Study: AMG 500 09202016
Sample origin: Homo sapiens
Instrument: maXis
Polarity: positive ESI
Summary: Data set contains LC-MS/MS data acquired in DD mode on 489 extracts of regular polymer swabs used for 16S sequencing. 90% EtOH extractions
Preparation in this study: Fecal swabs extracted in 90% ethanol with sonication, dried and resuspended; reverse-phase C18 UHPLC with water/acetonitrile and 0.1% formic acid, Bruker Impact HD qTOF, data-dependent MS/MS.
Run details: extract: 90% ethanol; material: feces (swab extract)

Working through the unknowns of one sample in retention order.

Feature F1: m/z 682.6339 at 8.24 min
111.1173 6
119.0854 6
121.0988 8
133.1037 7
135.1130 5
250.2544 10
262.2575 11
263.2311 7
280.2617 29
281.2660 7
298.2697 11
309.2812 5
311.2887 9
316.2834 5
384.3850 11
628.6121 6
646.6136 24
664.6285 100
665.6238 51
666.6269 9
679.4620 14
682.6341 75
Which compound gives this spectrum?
Composition C42H84NO5+; not identified further.

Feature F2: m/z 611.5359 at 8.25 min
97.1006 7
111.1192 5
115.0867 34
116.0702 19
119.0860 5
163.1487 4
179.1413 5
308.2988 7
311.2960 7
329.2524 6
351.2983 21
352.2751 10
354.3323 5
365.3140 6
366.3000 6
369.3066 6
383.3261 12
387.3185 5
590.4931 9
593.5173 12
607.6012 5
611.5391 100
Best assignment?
Tentatively CCCCCCCCCCCCCC(=O)OC(CCCCCCCC)CCCCCCCC(=O)NC(CCCN)C(=O)O or a related isomer (C36H70N2O5, [M+H]+). Likely class: Carboxylic acids and derivatives.
Ranked candidates for C36H70N2O5 [M+H]+: CCCCCCCCCCCCCC(=O)OC(CCCCCCCC)CCCCCCCC(=O)NC(CCCN)C(=O)O, p=38% | NAOrn 15:0/16:0, CCCCCCCCCCCCCCC(=O)OC(CCCCCCCC)CCCCCCC(=O)NC(CCCN)C(=O)O, p=10% | 5-amino-2-(7-nonadecanoyloxydodecanoylamino)pentanoic acid, CCCCCCCCCCCCCCCCCCC(=O)OC(CCCCC)CCCCCC(=O)NC(CCCN)C(=O)O, p=5% | 5-amino-2-(9-decanoyloxyhenicosanoylamino)pentanoic acid, CCCCCCCCCCCCC(CCCCCCCC(=O)NC(CCCN)C(=O)O)OC(=O)CCCCCCCCC, p=4% | (3-(tetradecanoyloxy)hexadecanoyl)lysine, CCCCCCCCCCCCCC(=O)OC(CCCCCCCCCCCCC)CC(=O)NC(CCCCN)C(=O)O, p=3% | something else, p=40%
Fragment ions: 97.1006 = C7H13+ | 115.0867 = C5H11N2O+ | 116.0702 = C5H10NO2+ | 119.0860 = C9H11+ | 163.1487 = C12H19+ | 311.2960 = C20H39O2+ | 351.2983 = C21H39N2O2+ | 365.3140 = C22H41N2O2+ | 366.3000 = C22H40NO3+ | 383.3261 = C22H43N2O3+ | 611.5391 = C36H71N2O5+ (precursor)

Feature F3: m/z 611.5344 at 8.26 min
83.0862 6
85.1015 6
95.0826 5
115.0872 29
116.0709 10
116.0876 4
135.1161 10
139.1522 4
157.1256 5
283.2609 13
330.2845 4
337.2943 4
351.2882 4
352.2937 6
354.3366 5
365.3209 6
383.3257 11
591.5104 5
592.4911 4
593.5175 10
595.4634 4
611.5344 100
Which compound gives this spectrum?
Ion formula probably C36H71N2O5+.

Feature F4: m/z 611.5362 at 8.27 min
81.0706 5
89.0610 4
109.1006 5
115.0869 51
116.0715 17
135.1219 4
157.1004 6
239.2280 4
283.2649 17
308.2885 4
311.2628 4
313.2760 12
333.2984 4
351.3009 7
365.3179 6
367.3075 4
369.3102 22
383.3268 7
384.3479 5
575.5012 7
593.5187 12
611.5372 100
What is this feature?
Ion C36H71N2O5+, likely [M+H]+ of C36H70N2O5; structure open. Likely class: Carboxylic acids and derivatives.
Ranked candidates for C36H70N2O5 [M+H]+: CCCCCCCCCCCCCC(=O)OC(CCCCCCCC)CCCCCCCC(=O)NC(CCCN)C(=O)O, p=10% | NAOrn 15:0/16:0, CCCCCCCCCCCCCCC(=O)OC(CCCCCCCC)CCCCCCC(=O)NC(CCCN)C(=O)O, p=7% | CC(C)CCCCCCCCCCCC(CC(=O)NC(CCCN)C(=O)O)OC(=O)CCCCCCCCCCC(C)C (in silico), p=5% | CCCCCCCCCCCCCC(CC(=O)NC(CCCN)C(=O)O)OC(=O)CCCCCCCCCCCC(C)C (in silico), p=4% | CCCCCCCCCCCCCCCC(=O)OC(CCCCCCC)CCCCCCC(=O)NC(CCCN)C(=O)O, p=4% | something else, p=70%
Fragment ions: 81.0706 = C6H9+ | 109.1006 = C8H13+ | 115.0869 = C5H11N2O+ | 116.0715 = C5H10NO2+ | 157.1004 = C12H13+ | 283.2649 = C18H35O2+ | 313.2760 = C22H35N+• | 333.2984 = C19H41O4+ | 351.3009 = C21H39N2O2+ | 365.3179 = C22H41N2O2+ | 369.3102 = C21H41N2O3+ | 383.3268 = C22H43N2O3+ | 384.3479 = C23H46NO3+ | 611.5372 = C36H71N2O5+ (precursor)

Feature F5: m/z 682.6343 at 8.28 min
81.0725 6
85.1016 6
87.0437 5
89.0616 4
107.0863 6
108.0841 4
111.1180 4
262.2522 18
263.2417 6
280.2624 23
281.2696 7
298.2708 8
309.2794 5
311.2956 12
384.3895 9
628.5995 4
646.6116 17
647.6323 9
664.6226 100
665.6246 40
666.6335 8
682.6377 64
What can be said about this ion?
Ion C42H84NO5+, likely [M+H]+ of C42H83NO5; structure open.
Fragment ions: 85.1016 = C6H13+ | 87.0437 = C4H7O2+ | 107.0863 = C8H11+ | 262.2522 = C18H32N+ | 280.2624 = C18H34NO+ | 309.2794 = C20H37O2+ | 311.2956 = C20H39O2+ | 646.6116 = C42H80NO3+ loss of 2 H2O | 664.6226 = C42H82NO4+ loss of H2O | 682.6377 = C42H84NO5+ (precursor)

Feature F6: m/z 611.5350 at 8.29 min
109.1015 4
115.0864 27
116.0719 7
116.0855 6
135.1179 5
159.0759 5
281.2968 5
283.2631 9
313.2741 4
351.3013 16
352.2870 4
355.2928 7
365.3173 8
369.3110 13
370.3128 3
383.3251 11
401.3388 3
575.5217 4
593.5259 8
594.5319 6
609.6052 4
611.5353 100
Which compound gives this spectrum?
Ion C36H71N2O5+, likely [M+H]+ of C36H70N2O5; structure open. Likely class: Carboxylic acids and derivatives.
Ranked candidates for C36H70N2O5 [M+H]+: CCCCCCCCCCCCCC(=O)OC(CCCCCCCC)CCCCCCCC(=O)NC(CCCN)C(=O)O, p=5% | CC(C)CCCCCCCCCCCC(CC(=O)NC(CCCN)C(=O)O)OC(=O)CCCCCCCCCCC(C)C (in silico), p=4% | CCCCCCCCCCCCCC(CC(=O)NC(CCCN)C(=O)O)OC(=O)CCCCCCCCCCCC(C)C (in silico), p=3% | something else, p=88%
Fragment ions: 109.1015 = C8H13+ | 115.0864 = C5H11N2O+ | 159.0759 = C6H11N2O3+ | 281.2968 = C18H37N2+ | 283.2631 = C18H35O2+ | 313.2741 = C19H37O3+ | 351.3013 = C21H39N2O2+ | 365.3173 = C22H41N2O2+ | 369.3110 = C21H41N2O3+ | 383.3251 = C22H43N2O3+ | 401.3388 = C22H45N2O4+ | 593.5259 = C36H69N2O4+ loss of H2O | 611.5353 = C36H71N2O5+ (precursor)

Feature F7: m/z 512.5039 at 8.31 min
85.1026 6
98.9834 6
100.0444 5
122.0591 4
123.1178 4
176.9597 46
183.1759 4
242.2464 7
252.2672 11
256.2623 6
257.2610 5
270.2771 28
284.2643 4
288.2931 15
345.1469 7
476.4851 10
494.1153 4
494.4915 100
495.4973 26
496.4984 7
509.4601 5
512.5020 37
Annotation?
Ion C32H66NO3+, likely [M+H]+ of C32H65NO3; structure open. Likely class: Sphingolipids.
Fragment ions: 123.1178 = C9H15+ | 242.2464 = C15H32NO+ | 252.2672 = C17H34N+ | 256.2623 = C16H34NO+ | 476.4851 = C32H62NO+ loss of 2 H2O | 494.4915 = C32H64NO2+ loss of H2O | 512.5020 = C32H66NO3+ (precursor)

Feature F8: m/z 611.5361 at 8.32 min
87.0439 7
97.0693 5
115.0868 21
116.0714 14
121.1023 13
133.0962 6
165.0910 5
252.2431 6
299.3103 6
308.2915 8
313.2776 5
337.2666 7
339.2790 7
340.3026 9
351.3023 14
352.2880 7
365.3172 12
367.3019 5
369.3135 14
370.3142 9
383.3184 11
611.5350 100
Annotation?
Tentatively NAOrn 15:0/16:0, CCCCCCCCCCCCCCC(=O)OC(CCCCCCCC)CCCCCCC(=O)NC(CCCN)C(=O)O or a related isomer (C36H70N2O5, [M+H]+). Likely class: Carboxylic acids and derivatives.
Ranked candidates for C36H70N2O5 [M+H]+: CCCCCCCCCCCCCC(=O)OC(CCCCCCCC)CCCCCCCC(=O)NC(CCCN)C(=O)O, p=15% | NAOrn 15:0/16:0, CCCCCCCCCCCCCCC(=O)OC(CCCCCCCC)CCCCCCC(=O)NC(CCCN)C(=O)O, p=5% | 5-amino-2-(9-decanoyloxyhenicosanoylamino)pentanoic acid, CCCCCCCCCCCCC(CCCCCCCC(=O)NC(CCCN)C(=O)O)OC(=O)CCCCCCCCC, p=3% | 5-amino-2-(9-undecanoyloxyicosanoylamino)pentanoic acid, CCCCCCCCCCCC(CCCCCCCC(=O)NC(CCCN)C(=O)O)OC(=O)CCCCCCCCCC, p=3% | something else, p=74%
Fragment ions: 87.0439 = C4H7O2+ | 115.0868 = C5H11N2O+ | 116.0714 = C5H10NO2+ | 133.0962 = C5H13N2O2+ | 165.0910 = C10H13O2+ | 313.2776 = C22H35N+• | 351.3023 = C21H39N2O2+ | 365.3172 = C22H41N2O2+ | 369.3135 = C21H41N2O3+ | 611.5350 = C36H71N2O5+ (precursor)

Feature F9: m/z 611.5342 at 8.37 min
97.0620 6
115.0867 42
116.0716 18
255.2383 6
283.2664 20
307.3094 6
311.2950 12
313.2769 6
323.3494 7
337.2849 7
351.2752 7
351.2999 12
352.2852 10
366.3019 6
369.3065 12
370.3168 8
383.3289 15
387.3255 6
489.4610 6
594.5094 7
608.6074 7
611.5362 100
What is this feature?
Ion formula probably C36H71N2O5+.
Fragment ions: 115.0867 = C5H11N2O+ | 116.0716 = C5H10NO2+ | 307.3094 = C20H39N2+ | 311.2950 = C20H39O2+ | 313.2769 = C22H35N+• | 337.2849 = C20H37N2O2+ | 351.2752 = C21H37NO3+• | 351.2999 = C21H39N2O2+ | 352.2852 = C21H38NO3+ | 366.3019 = C22H40NO3+ | 383.3289 = C22H43N2O3+ | 489.4610 = C28H61N2O4+ loss of C8H10O | 594.5094 = C36H68NO5+ loss of NH3 | 611.5362 = C36H71N2O5+ (precursor)

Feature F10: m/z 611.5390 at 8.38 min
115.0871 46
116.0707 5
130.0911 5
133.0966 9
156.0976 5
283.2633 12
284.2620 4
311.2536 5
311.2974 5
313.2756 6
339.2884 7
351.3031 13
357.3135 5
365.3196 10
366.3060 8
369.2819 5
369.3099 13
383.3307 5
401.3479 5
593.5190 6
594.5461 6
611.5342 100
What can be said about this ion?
Ion formula probably C36H71N2O5+. This scan alone may not settle the call.
Fragment ions: 115.0871 = C5H11N2O+ | 116.0707 = C5H10NO2+ | 133.0966 = C5H13N2O2+ | 283.2633 = C18H35O2+ | 339.2884 = C21H39O3+ | 369.3099 = C21H41N2O3+ | 611.5342 = C36H71N2O5+ (precursor)

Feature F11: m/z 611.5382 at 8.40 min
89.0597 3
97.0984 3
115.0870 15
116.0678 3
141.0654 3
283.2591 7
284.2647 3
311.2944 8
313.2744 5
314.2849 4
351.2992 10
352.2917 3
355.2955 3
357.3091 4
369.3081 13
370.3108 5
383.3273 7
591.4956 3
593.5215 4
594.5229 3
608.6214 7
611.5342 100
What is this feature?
Ion C36H71N2O5+, likely [M+H]+ of C36H70N2O5; structure open. Likely class: Carboxylic acids and derivatives. This scan alone may not settle the call.
Fragment ions: 115.0870 = C5H11N2O+ | 141.0654 = C6H9N2O2+ | 311.2944 = C20H39O2+ | 313.2744 = C19H37O3+ | 314.2849 = C22H36N+ | 351.2992 = C21H39N2O2+ | 355.2955 = C20H39N2O3+ | 357.3091 = C20H41N2O3+ | 383.3273 = C22H43N2O3+ | 593.5215 = C36H69N2O4+ loss of H2O | 611.5342 = C36H71N2O5+ (precursor)

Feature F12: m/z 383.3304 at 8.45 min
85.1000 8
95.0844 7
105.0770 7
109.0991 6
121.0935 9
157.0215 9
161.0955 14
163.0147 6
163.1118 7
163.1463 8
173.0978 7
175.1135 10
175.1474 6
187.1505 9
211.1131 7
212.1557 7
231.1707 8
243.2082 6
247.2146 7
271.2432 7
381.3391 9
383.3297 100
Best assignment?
Ion formula probably C27H43O+. This scan alone may not settle the call.

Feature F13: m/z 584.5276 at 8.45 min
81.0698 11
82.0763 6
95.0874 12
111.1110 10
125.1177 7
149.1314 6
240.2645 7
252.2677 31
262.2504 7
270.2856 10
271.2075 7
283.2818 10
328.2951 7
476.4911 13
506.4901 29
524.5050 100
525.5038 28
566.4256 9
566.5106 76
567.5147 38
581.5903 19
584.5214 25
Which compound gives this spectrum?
Ion C35H70NO5+, likely [M+H]+ of C35H69NO5; structure open. This scan alone may not settle the call.
Fragment ions: 81.0698 = C6H9+ | 149.1314 = C11H17+ | 252.2677 = C17H34N+ | 506.4901 = C33H64NO2+ loss of C2H6O3 | 524.5050 = C33H66NO3+ loss of C2H4O2 | 566.5106 = C35H68NO4+ loss of H2O | 584.5214 = C35H70NO5+ (precursor)

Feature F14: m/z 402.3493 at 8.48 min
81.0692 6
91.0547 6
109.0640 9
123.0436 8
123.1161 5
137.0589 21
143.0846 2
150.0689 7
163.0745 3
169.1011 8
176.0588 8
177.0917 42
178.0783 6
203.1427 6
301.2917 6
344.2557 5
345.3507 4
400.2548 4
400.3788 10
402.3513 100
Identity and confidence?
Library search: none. Formula: undetermined. Fragments with one fitting formula: 169.1011 C13H13+, 123.1161 C9H15+, 91.0547 C7H7+, 81.0692 C6H9+.

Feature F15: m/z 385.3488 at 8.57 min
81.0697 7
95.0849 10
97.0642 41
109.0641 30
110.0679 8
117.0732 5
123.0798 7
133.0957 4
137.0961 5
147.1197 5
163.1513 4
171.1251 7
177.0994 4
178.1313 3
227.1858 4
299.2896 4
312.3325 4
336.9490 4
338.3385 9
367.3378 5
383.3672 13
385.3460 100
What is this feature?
Ion formula probably C27H45O+. Likely class: Steroids and steroid derivatives.
Ranked candidates for C27H44O [M+H]+: CCC1C2CCC3=CC(=O)CCC3(C)C2CCC1(C)C(C)CCCC=C(C)C, p=7% | CCCCCCCCC1CCC2C3CCC4=CC(=O)CCC4(C)C3CCC12C, p=4% | CCCCC(C)C1CCC2C3C(CC)CC4=CC(=O)CCC4(C)C3CCC12C, p=3% | something else, p=86%
Fragment ions: 81.0697 = C6H9+ | 95.0849 = C7H11+ | 97.0642 = C6H9O+ | 109.0641 = C7H9O+ | 123.0798 = C8H11O+ | 137.0961 = C9H13O+ | 367.3378 = C27H43+ loss of H2O | 385.3460 = C27H45O+ (precursor)
